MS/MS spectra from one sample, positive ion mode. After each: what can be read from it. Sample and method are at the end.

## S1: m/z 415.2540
276.0714 / 42
260.0774 / 76
257.0698 / 37
239.1387 / 29
232.0824 / 50
221.1279 / 31
213.0796 / 65
211.9958 / 30
209.8897 / 27
193.1340 / 34
193.0497 / 27
188.0393 / 29
167.0698 / 28
166.8432 / 29
152.9657 / 38
140.9661 / 28
133.0860 / 53 C6H13O3+
132.0806 / 29
131.0686 / 77
130.0653 / 291
95.0126 / 35
89.0599 / 999 C4H9O2+
87.0440 / 61 C4H7O2+
85.0284 / 41 C4H5O2+
84.8797 / 29
84.0446 / 27
Interpretation: [M+H]+ of C18H38O10; probably Nonaethylene glycol, OCCOCCOCCOCCOCCOCCOCCOCCOCCO or a near isomer. Collision energy 50.
Structure candidates for C18H38O10 [M+H]+, most likely first: 45% Nonaethylene glycol, OCCOCCOCCOCCOCCOCCOCCOCCOCCO; 55% not listed

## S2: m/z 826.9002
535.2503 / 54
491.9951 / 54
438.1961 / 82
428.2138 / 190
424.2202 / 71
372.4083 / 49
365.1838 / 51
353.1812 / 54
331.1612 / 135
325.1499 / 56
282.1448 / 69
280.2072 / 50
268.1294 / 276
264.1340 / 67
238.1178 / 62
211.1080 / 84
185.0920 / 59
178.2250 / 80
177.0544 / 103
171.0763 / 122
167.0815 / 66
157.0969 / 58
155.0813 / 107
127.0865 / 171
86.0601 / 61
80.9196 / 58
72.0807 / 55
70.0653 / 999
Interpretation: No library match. No confident formula. Low-mass fragments fit 171.0763 C7H11N2O3+, 167.0815 C8H11N2O2+, 155.0813 C7H11N2O2+, 127.0865 C6H11N2O+, 86.0601 C4H8NO+, 72.0807 C4H10N+, 70.0653 C4H8N+. Possible markers: 70.0653 (proline immonium). Collision energy 40.

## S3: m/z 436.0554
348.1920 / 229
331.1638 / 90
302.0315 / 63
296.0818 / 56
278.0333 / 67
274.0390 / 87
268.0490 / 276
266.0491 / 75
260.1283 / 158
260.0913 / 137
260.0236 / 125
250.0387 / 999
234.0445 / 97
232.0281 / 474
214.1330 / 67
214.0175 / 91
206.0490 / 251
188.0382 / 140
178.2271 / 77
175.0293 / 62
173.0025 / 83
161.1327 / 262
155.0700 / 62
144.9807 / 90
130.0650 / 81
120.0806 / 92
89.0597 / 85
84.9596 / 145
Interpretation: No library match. No confident formula. Neutral losses: C6H8O6 to 260.0236. Low-mass fragments fit 161.1327 C12H17+, 130.0650 C9H8N+, 120.0806 C8H10N+, 89.0597 C4H9O2+. Collision energy 40.

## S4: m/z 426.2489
335.3851 / 26
264.1956 / 74 C16H26NO2+
251.1258 / 29
250.1434 / 40
250.1092 / 27
176.0706 / 35
137.0594 / 55 C8H9O2+
130.0653 / 143 C9H8N+
127.0386 / 29
107.0494 / 16
97.0283 / 46 C5H5O2+
95.8756 / 25
89.8928 / 24
85.0287 / 126 C4H5O2+
69.0335 / 36
64.0844 / 23
61.0286 / 23
58.0653 / 999 C3H8N+
Interpretation: Best ion formula, uncertain: C22H36NO7+. Collision energy 40.

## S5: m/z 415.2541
294.9818 / 37
286.0560 / 59
276.0722 / 96
275.0798 / 46
263.9630 / 42
258.0609 / 50
257.0699 / 247
257.0471 / 50
255.0309 / 70
245.2250 / 50
244.0824 / 50
239.1388 / 49
239.1259 / 64
239.0897 / 24
239.0595 / 58
232.0821 / 42
231.0906 / 42
213.0799 / 131
211.9969 / 55
182.9767 / 42
179.1321 / 38
133.0858 / 137 C6H13O3+
130.0654 / 318
89.0599 / 999 C4H9O2+
87.0440 / 49 C4H7O2+
84.0804 / 35
Interpretation: [M+H]+ of C18H38O10; a weak lead is Nonaethylene glycol, OCCOCCOCCOCCOCCOCCOCCOCCOCCO or something close to it. Collision energy 40.
Structure candidates for C18H38O10 [M+H]+, most likely first: 37% Nonaethylene glycol, OCCOCCOCCOCCOCCOCCOCCOCCOCCO; 63% not listed

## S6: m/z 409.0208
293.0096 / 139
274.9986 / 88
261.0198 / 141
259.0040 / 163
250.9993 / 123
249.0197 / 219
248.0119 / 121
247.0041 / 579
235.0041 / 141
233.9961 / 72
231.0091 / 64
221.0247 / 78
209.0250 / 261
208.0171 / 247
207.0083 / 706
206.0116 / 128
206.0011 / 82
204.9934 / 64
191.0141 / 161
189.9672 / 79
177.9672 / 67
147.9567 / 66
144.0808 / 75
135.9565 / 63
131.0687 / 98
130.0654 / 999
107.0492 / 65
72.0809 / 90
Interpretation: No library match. No confident formula. Low-mass fragments fit 144.0808 C10H10N+, 130.0654 C9H8N+, 107.0492 C7H7O+, 72.0809 C4H10N+. Possible markers: 130.0654 (indole methylene). Collision energy 40.

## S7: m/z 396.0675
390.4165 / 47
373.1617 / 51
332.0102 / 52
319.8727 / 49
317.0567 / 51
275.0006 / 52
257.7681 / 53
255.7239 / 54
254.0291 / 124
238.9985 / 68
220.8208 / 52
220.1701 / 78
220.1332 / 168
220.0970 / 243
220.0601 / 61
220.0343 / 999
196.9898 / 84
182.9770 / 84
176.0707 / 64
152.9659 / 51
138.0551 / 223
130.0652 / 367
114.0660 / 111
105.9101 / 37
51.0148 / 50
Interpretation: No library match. Tentative formulas, best first: C16H15FN3O6S+ (72% of fragment height). Neutral losses: C6H8O6 to 220.0343. Low-mass fragments fit 138.0551 C7H8NO2+, 130.0652 C9H8N+, 114.0660 C4H8N3O+. Possible markers: 130.0652 (indole methylene). Collision energy 40.

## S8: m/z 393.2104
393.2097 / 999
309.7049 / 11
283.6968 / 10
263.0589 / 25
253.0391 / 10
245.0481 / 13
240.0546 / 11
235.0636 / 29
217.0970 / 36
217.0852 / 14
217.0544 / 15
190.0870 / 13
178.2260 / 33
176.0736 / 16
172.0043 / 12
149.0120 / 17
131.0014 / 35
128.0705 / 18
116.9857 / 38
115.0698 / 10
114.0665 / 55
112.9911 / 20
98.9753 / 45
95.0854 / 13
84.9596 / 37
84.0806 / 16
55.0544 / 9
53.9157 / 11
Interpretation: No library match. No confident formula. Low-mass fragments fit 128.0705 C6H10NO2+, 114.0665 C4H8N3O+, 95.0854 C7H11+, 84.0806 C5H10N+, 55.0544 C4H7+. Possible markers: 84.0806 (lysine or pipecolate immonium). Collision energy 40.

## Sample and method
Species named by the depositors: Homo sapiens
Dataset: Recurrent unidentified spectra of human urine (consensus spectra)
